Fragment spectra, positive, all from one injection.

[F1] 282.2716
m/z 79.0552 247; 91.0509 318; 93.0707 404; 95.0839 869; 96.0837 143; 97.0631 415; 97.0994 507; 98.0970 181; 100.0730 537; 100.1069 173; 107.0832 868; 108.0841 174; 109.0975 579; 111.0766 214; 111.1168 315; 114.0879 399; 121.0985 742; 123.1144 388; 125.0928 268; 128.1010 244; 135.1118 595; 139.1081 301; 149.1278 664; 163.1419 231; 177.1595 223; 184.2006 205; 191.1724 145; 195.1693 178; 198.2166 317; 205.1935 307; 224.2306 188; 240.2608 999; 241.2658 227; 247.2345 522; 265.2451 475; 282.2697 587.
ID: Mass differences fit NH3 to 265.2451, H2O + NH3 to 247.2345, C2H2O to 240.2608. Low-mass fragments fit 79.0552 C6H7+. It comes off at 7.9 min.

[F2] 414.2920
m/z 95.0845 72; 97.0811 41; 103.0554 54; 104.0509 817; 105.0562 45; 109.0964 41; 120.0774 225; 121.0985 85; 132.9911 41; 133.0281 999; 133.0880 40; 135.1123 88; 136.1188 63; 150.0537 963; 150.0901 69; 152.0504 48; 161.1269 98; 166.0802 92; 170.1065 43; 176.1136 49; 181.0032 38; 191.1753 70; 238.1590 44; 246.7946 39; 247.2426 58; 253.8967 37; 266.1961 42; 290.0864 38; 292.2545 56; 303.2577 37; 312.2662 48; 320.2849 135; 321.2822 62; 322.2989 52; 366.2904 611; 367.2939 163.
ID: Mass differences fit CH4S to 366.2904. Low-mass fragments fit 135.1123 C5H15N2O2+. It comes off at 8.1 min.

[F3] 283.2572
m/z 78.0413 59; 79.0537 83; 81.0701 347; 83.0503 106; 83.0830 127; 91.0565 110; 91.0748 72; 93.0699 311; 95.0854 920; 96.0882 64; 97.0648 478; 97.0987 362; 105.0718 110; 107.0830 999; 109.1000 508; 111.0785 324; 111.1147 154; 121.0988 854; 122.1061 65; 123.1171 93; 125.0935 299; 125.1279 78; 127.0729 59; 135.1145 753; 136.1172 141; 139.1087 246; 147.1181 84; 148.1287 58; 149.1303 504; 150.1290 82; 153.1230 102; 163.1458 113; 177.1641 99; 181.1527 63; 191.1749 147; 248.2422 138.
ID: Low-mass fragments fit 81.0701 C6H9+, 79.0537 C6H7+. It comes off at 8.4 min.

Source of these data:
Organism or sample type: Mus musculus
Mass spectrometer: impact
Sample metadata: extract: methanol-water (1:1); health: healthy; method: C18 RP-UHPLC, Bruker Maxis Impact, positive ESI; material: caecum tissue
Title: SEED Grants - Intestinal FXR agonism protects against colon cancer via secondary metabolites communication
